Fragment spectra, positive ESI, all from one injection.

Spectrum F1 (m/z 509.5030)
[87.0451:0.111],[137.0945:0.089],[225.2333:0.081] (C14H29N2+),[226.2210:0.066],[227.1982:0.066],[243.2414:0.096] (C14H31N2O+),[253.2635:0.147] (C16H33N2+),[254.2482:0.780] (C16H32NO+),[256.2584:0.165],[265.2538:0.068],[279.1357:0.063],[281.2959:0.210] (C18H37N2+),[282.2775:1.000] (C18H36NO+),[283.2806:0.104],[299.3089:0.114],[300.3123:0.066],[310.3104:0.144] (C20H40NO+),[327.2168:0.091],[415.2097:0.066],[465.3865:0.104],[494.3669:0.066],[507.2991:0.081]
Identity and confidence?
Best ion formula, uncertain: C32H65N2O2+. It comes off at 9.7 min.

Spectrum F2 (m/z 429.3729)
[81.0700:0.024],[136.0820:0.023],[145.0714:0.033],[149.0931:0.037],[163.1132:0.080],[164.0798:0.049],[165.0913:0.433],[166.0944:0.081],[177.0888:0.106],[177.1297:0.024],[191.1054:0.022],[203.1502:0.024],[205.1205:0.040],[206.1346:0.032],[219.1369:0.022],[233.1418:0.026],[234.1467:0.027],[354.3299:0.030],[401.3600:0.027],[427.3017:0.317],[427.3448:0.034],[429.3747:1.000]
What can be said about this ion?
The ion is C29H49O2+. This scan alone may not settle the call. It comes off at 9.7 min.

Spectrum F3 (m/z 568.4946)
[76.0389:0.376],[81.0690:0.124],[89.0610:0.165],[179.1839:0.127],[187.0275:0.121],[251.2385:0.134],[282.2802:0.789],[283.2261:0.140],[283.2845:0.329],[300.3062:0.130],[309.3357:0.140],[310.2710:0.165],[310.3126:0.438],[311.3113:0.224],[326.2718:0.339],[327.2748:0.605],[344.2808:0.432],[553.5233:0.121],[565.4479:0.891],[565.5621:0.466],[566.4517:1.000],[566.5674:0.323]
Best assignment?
Best ion formula, uncertain: C34H66NO5+. It comes off at 9.7 min.

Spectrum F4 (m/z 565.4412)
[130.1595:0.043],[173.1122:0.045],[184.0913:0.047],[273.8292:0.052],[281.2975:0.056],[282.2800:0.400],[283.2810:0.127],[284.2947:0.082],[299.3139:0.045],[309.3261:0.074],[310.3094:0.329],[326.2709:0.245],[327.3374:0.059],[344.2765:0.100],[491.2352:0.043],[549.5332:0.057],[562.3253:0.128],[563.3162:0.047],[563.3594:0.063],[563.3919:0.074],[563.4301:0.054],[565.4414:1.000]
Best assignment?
Best ion formula, uncertain: C32H62NaO6+. This ion alone may not settle the call. It comes off at 9.7 min.

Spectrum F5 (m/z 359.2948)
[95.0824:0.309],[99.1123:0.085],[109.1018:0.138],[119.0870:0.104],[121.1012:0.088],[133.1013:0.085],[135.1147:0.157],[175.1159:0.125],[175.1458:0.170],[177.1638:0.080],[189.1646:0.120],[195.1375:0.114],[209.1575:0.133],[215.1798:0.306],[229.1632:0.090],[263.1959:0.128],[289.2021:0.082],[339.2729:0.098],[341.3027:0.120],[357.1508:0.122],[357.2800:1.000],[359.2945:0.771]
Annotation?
Best ion formula, uncertain: C24H39O2+. It comes off at 9.8 min.

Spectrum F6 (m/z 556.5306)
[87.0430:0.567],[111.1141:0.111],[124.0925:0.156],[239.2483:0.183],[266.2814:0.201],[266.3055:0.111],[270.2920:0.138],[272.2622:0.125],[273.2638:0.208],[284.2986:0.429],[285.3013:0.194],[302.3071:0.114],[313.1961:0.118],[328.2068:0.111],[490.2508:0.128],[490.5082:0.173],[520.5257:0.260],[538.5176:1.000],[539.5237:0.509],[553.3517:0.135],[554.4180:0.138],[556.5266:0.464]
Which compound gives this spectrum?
Tentatively the lipid Cer 34:0;O3 (C34H69NO4, [M+H]+). It comes off at 9.8 min.

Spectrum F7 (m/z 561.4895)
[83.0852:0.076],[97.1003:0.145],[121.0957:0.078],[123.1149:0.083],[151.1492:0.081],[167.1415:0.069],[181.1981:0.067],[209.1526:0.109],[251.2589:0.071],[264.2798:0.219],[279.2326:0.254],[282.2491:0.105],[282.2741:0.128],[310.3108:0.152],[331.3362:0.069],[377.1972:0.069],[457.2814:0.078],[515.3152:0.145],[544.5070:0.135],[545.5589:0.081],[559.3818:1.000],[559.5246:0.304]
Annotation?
The ion is C36H65O4+. This scan alone may not settle the call. It comes off at 9.8 min.

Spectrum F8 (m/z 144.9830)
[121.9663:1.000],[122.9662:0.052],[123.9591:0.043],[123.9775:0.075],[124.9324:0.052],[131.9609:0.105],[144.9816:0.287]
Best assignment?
Reads as inorganic or metal-containing ion. It comes off at 9.9 min.

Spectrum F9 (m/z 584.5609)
[97.0991:0.066],[157.1212:0.096] (C9H17O2+),[234.2308:0.074],[252.2709:0.104],[268.2262:0.066] (C16H30NO2+),[268.2605:0.155],[269.3093:0.072],[280.2989:0.161] (C19H38N+),[298.3097:0.385] (C19H40NO+),[299.3070:0.195],[524.5032:0.074] (C33H66NO3+ (C3H8O lost)),[525.5086:0.159],[548.5436:0.213],[564.5281:0.112],[566.3910:0.072],[566.5492:0.663] (C36H72NO3+ (H2O lost)),[567.5496:0.177],[581.2778:0.074],[582.2871:0.076],[582.4325:0.076],[582.5510:0.082],[584.5612:1.000] (C36H74NO4+ (precursor))
What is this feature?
C36H74NO4+; most likely C36H73NO4 as [M+H]+. No structure assigned. Likely class: Sphingolipids. It comes off at 9.9 min.

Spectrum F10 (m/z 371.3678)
[81.0697:0.272] (C6H9+),[95.0848:0.490] (C7H11+),[107.0876:0.140],[109.1012:0.507] (C8H13+),[111.1167:0.194] (C8H15+),[123.1173:0.625] (C9H15+),[137.1322:0.170] (C10H17+),[149.1327:0.485] (C11H17+),[151.1428:0.167],[163.1485:0.625] (C12H19+),[164.1497:0.137],[165.1639:0.135] (C12H21+),[175.1522:0.143],[177.1651:0.243],[193.1933:0.156],[203.1818:0.170],[217.1953:0.164] (C16H25+),[245.2263:0.218] (C18H29+),[259.2414:0.218] (C19H31+),[261.2585:0.394] (C19H33+),[355.0713:0.189],[371.3670:1.000] (C27H47+ (precursor))
What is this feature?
The ion is C27H47+. This scan alone may not settle the call. It comes off at 9.9 min.

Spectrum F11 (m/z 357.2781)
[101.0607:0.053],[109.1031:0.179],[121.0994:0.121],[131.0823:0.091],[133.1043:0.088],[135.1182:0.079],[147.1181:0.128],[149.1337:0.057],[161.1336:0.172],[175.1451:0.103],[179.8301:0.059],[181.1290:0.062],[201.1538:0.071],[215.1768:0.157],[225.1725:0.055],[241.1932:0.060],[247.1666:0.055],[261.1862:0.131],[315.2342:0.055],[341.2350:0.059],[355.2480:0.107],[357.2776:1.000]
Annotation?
Best ion formula, uncertain: C24H37O2+. It comes off at 9.9 min.

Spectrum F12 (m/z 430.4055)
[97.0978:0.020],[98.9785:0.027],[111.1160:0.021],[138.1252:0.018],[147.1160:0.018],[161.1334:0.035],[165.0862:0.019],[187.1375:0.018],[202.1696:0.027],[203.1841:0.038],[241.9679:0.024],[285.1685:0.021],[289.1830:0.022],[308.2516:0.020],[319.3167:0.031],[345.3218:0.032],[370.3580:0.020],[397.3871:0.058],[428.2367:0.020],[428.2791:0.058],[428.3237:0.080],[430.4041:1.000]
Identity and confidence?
Fragments with one fitting formula: 147.1160 C11H15+, 111.1160 C8H15+. It comes off at 9.9 min.

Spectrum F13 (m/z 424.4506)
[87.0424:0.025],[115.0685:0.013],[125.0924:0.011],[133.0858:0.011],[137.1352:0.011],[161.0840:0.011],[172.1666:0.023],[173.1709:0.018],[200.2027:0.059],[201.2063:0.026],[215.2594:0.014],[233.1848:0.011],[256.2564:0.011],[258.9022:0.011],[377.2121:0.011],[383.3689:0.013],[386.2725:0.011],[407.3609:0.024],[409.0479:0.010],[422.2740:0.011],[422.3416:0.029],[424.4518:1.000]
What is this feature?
Best ion formula, uncertain: C28H58NO+. This scan alone may not settle the call. It comes off at 10.0 min.

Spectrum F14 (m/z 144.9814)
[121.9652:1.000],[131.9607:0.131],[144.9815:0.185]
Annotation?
Best ion formula, uncertain: C2H7ClO3P+. Some main peaks are unassigned, so the spectrum may be mixed. It comes off at 10.0 min.

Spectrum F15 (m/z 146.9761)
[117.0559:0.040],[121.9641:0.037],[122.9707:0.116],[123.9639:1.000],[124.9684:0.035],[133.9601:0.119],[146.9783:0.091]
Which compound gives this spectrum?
Reads as inorganic or metal-containing ion. It comes off at 10.1 min.

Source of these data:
Sample origin: Homo sapiens
Instrument: maXis impact HD
Preparation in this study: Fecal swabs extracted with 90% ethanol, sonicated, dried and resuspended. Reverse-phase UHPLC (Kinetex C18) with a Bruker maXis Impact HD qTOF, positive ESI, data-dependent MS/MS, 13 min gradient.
Extract: 90% ethanol-water
Material: stool (fecal swab)
Method: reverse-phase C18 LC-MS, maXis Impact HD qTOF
Title: American Gut Phase 1 - Metabolomics
Tags: human, stool, fecal, metabolome
MassIVE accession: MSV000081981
